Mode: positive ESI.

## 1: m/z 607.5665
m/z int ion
95.086 527 C7H11+
96.089 36
97.101 247 C7H13+
98.104 20
109.101 389 C8H13+
110.105 30
111.117 148 C8H15+
112.120 13
123.117 254 C9H15+
124.120 23
125.133 39 C9H17+
137.133 135 C10H17+
138.136 15
151.149 54 C11H19+
165.164 29 C12H21+
179.180 21
193.196 21
207.212 11
249.258 67 C18H33+
250.262 13
267.269 205 C18H35O+
268.273 43
607.568 999 C39H75O4+ (precursor)
Best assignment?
The ion is C39H75O4+. Class: Glycerolipids. Estimated probability 1.00. RT = 1506 s

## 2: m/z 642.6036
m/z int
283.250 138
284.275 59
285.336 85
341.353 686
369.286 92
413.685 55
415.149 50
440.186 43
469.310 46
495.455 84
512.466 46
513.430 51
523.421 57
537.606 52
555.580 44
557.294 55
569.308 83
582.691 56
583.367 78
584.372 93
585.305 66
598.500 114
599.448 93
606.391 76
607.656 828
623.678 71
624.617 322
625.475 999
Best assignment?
Ion formula probably C39H80NO5+. Much of the strong signal is not assigned to this ion. RT = 1509 s

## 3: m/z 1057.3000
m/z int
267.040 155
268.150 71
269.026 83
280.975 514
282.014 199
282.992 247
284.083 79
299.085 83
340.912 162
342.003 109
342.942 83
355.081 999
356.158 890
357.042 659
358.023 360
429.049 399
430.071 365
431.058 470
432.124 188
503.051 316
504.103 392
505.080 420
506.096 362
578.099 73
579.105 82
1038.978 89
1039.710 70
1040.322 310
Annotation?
Reads as siloxane background ion. This scan alone may not settle the call. Estimated probability 0.85. RT = 1511 s

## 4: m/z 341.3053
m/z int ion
95.085 130 C7H11+
97.101 71 C7H13+
99.079 6
103.075 22 C5H11O2+
109.101 90 C8H13+
111.080 8 C7H11O+
111.117 36 C8H15+
117.090 7
121.101 7 C9H13+
123.117 47 C9H15+
125.133 7 C9H17+
135.117 9 C10H15+
137.133 21 C10H17+
139.111 7
149.133 7 C11H17+ (loss of C10H24O3)
151.149 11 C11H19+ (loss of C10H22O3)
153.129 7
167.144 6 C11H19O+ (loss of C10H22O2)
179.179 9 C13H23+ (loss of C8H18O3)
181.084 7
183.063 10
187.170 7 C11H23O2+ (loss of C10H18O)
209.079 31
249.257 9 C18H33+ (loss of C3H8O3)
267.270 17
285.279 104 C18H37O2+ (loss of C3H4O)
324.988 10
341.306 999 C21H41O3+ (precursor)
Identity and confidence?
Tentatively the lipid MG 18:0 (C21H42O4, [M+H-H2O]+). Estimated probability 0.52. RT = 1513 s

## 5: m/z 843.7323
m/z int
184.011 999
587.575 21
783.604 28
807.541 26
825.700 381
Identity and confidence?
Ion formula probably C49H100N2O6P+. This scan alone may not settle the call. RT = 1514 s

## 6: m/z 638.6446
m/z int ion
266.285 160 C18H36N+
270.279 22
283.264 111 C18H35O2+
284.296 320 C18H38NO+
302.306 74 C18H40NO2+
311.295 110 C20H39O2+
354.374 155 C23H48NO+
602.625 68 C41H80NO+ (loss of 2 H2O)
620.635 999 C41H82NO2+ (loss of H2O)
Identity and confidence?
Likely the lipid Cer 41:0;O2 (C41H83NO3, [M+H]+). Estimated probability 0.82. RT = 1516 s

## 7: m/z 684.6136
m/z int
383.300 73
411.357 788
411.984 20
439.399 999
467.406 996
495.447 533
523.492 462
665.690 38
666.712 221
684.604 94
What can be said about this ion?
Ion formula probably C41H82NO6+. This scan alone may not settle the call. RT = 1520 s

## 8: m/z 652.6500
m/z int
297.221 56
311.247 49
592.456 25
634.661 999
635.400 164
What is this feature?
Reads as inorganic or metal-containing ion. Estimated probability 0.80. RT = 1526 s

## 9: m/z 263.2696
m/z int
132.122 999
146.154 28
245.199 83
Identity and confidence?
Ion formula probably C14H35N2O2+. This scan alone may not settle the call. Much of the strong signal is not assigned to this ion. RT = 1529 s

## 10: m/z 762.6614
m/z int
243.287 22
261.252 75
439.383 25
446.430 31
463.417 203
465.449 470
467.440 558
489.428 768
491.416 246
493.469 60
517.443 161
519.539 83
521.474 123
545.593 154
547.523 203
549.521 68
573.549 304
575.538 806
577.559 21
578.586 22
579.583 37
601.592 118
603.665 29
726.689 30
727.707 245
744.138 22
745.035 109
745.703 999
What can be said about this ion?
Ion formula probably C47H88NO6+. RT = 1542 s

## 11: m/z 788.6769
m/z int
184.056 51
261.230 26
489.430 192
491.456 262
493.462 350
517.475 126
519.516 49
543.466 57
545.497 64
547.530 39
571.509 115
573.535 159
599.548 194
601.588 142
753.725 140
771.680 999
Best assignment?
Ion formula probably C49H90NO6+. RT = 1543 s

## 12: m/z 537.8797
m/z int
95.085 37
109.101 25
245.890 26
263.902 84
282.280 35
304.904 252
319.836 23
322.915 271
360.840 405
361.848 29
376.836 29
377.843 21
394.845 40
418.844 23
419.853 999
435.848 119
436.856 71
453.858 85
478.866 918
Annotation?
Reads as inorganic or metal-containing ion. Estimated probability 0.80. RT = 1544 s

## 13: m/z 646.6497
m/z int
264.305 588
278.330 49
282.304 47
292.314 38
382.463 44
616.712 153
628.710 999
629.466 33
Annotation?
The ion is C43H84NO2+. This scan alone may not settle the call. Much of the strong signal is not assigned to this ion. RT = 1546 s

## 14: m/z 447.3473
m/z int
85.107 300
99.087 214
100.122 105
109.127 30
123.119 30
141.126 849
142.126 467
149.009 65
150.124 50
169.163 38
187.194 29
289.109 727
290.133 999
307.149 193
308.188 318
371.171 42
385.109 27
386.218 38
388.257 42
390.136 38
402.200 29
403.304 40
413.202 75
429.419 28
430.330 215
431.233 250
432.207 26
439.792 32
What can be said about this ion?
Ion formula probably C28H47O4+. This scan alone may not settle the call. Much of the strong signal is not assigned to this ion. RT = 1550 s

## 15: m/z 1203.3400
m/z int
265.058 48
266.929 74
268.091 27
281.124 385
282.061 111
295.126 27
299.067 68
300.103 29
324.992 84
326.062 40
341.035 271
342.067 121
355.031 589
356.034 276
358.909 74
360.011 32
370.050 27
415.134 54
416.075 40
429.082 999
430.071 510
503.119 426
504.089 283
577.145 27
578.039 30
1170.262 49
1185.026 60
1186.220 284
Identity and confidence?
Reads as siloxane background ion. This scan alone may not settle the call. Estimated probability 0.89. RT = 1553 s

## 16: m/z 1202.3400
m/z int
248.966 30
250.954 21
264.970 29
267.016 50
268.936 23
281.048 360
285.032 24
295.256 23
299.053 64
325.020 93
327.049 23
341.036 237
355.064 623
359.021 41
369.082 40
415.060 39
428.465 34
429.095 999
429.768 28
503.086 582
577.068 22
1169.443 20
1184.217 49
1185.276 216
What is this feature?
Reads as siloxane background ion. This scan alone may not settle the call. Estimated probability 0.93. RT = 1553 s

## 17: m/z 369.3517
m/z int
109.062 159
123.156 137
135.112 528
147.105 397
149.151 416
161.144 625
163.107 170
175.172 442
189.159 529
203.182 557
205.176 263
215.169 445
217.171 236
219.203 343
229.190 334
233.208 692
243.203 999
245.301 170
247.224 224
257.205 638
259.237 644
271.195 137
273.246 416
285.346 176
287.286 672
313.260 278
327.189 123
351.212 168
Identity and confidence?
Ion formula probably C27H45+. This scan alone may not settle the call. Much of the strong signal is not assigned to this ion. RT = 1557 s

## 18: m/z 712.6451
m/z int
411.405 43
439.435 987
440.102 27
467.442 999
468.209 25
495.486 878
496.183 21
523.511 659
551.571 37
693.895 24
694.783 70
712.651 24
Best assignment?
The ion is C43H86NO6+. This scan alone may not settle the call. RT = 1561 s

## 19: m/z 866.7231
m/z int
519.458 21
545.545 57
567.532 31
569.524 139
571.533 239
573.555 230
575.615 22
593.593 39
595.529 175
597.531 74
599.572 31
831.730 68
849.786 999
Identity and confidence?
Ion formula probably C55H96NO6+. Much of the strong signal is not assigned to this ion. RT = 1564 s

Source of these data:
Instrument: LTQ Velos ETD
Method: LC-MS/MS lipidomics positive mode
Run type: pooled QC
Data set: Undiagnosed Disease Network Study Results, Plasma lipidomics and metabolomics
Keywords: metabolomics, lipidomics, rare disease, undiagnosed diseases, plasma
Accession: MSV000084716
